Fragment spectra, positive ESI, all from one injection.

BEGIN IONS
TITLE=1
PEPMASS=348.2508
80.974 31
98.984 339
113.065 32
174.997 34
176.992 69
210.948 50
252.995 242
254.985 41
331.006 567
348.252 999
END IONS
Ion formula probably C19H35NNaO3+. Another ion of the same compound would help confirm this. RT = 134 s

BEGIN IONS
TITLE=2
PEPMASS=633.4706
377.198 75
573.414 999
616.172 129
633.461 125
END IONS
Tentative formulas, best first: C38H65O7+ 0.34. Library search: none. RT = 135 s

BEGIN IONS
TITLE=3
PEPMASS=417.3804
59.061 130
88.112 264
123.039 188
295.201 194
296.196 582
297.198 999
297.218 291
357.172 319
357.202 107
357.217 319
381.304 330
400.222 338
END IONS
Small ions: 88.112 C5H14N+, 59.061 C2H7N2+. No confident formula. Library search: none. RT = 137 s

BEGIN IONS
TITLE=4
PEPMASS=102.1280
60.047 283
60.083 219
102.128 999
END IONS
Ion formula probably C6H16N+. RT = 141 s

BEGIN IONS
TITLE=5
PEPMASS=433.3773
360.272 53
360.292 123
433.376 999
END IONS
Ion formula probably C27H49N2O2+. A better scan would help confirm this. (p = 0.85). RT = 150 s.
Possible structures for C27H48N2O2 [M+H]+ (probability): CCN(CC)CCCNC(=O)OC1CCC2(C)C(CCC3C4CCCC4(C)CCC32)C1 18%; something else 82%
Peak assignments: 433.376 = precursor; 360.292 = C23H38NO2+ (loss of C4H11N)

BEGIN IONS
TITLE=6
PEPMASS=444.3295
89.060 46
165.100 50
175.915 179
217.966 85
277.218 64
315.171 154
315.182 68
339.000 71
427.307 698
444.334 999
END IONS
[M+NH4]+ of C24H42O6; a weak lead is CC(C)(C)CC(C)(C)c1ccc(OCCOCCOCCOCCOCCO)cc1 or something close to it. (p = 0.52). RT = 150 s.
Possible structures for C24H42O6 [M+NH4]+ (probability): CC(C)(C)CC(C)(C)c1ccc(OCCOCCOCCOCCOCCO)cc1 42%; something else 58%
Peak assignments: 444.334 = precursor; 427.307 = C24H43O6+ (loss of NH3); 315.182 = C16H27O6+

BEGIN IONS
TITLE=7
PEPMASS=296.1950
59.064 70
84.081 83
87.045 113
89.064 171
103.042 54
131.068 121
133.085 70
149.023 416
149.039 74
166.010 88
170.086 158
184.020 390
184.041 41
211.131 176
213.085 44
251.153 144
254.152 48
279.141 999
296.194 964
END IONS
Small ions: 87.045 C4H7O2+, 84.081 C5H10N+. No confident formula. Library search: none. RT = 152 s

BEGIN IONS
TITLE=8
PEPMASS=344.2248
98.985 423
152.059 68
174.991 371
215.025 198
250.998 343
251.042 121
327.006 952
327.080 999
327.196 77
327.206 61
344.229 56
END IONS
Ion formula probably C14H34NO8+. The call may need more than this one scan. Some main peaks are unassigned, so the spectrum may be mixed. RT = 157 s

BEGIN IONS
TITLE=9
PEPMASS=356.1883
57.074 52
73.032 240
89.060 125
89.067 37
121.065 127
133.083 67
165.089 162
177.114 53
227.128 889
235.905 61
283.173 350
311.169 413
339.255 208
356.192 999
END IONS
Mass differences fit CH3NO to 311.169. Small ions: 89.060 C4H9O2+. No confident formula. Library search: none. RT = 158 s

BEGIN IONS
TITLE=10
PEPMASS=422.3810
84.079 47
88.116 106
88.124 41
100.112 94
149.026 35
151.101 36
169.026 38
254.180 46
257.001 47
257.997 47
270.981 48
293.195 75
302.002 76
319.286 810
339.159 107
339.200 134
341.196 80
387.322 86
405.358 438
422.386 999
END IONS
Likely formula C23H48O5 ([M+NH4]+, ion C23H52NO5+). A better scan would help confirm this. (p = 0.86). RT = 166 s.
Peak assignments: 422.386 = precursor; 405.358 = C23H49O5+ (loss of NH3); 319.286 = C18H39O4+

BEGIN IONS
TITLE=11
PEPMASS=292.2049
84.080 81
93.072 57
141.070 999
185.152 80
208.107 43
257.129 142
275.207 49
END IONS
Tentative formulas, best first: C21H26N+ 0.89. Under C21H26N+: main product ions: 141.070 C11H9+, 84.080 C5H10N+. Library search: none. RT = 167 s

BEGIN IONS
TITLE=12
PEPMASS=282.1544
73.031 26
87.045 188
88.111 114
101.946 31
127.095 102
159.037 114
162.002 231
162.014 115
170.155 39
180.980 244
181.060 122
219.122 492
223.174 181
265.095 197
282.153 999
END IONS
Small ions: 170.155 C10H20NO+, 88.111 C5H14N+. No confident formula. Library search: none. RT = 175 s

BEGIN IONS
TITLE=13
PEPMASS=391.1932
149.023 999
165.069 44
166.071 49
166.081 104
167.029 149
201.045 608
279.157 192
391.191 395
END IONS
The ion is C25H28ClN2+. Some main peaks are unassigned, so the spectrum may be mixed. RT = 175 s

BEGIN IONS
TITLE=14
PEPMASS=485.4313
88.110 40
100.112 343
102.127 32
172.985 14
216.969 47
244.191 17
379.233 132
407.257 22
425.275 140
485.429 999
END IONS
Small ions: 102.127 C6H16N+, 100.112 C6H14N+. No confident formula. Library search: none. RT = 176 s

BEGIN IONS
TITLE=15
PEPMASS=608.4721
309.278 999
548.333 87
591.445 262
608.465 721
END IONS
Mass differences fit NH3 to 591.445. Tentative formulas, best first: C32H66NO9+ 0.60. The first would be C32H62O9 as [M+NH4]+. Under C32H66NO9+: assigned ions: 591.445 C32H63O9+, 309.278 C20H37O2+. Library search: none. RT = 176 s

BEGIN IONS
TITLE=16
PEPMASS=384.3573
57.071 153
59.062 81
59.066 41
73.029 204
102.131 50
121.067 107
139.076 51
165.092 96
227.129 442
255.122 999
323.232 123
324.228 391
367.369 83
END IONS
Small ions: 139.076 C8H11O2+, 73.029 C3H5O2+. No confident formula. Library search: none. RT = 181 s

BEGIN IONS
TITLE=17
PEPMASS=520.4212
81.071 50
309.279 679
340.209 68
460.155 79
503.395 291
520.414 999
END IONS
Mass differences fit NH3 to 503.395. No confident formula. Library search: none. RT = 186 s

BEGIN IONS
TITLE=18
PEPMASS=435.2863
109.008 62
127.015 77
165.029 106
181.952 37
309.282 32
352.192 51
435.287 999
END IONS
Ion formula probably C22H44O6P+. Another ion of the same compound would help confirm this. RT = 188 s

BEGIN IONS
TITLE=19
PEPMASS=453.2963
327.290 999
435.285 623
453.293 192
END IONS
Likely formula C22H45O7P ([M+H]+, ion C22H46O7P+). Likely class: Glycerophospholipids. (p = 0.84). RT = 189 s.
Possible structures for C22H45O7P [M+H]+ (probability): CCCCCCCCCCCCCCCCC(=O)OCC(O)COP(=O)(OC)OC (in silico) 15%; something else 85%
Peak assignments: 453.293 = precursor; 435.285 = C22H44O6P+ (loss of H2O); 327.290 = C20H39O3+

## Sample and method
Sample origin: Homo sapiens
This injection: method: QTOF positive mode; material: subcutaneous adipose tissue; treatment: before acute exercise
Title: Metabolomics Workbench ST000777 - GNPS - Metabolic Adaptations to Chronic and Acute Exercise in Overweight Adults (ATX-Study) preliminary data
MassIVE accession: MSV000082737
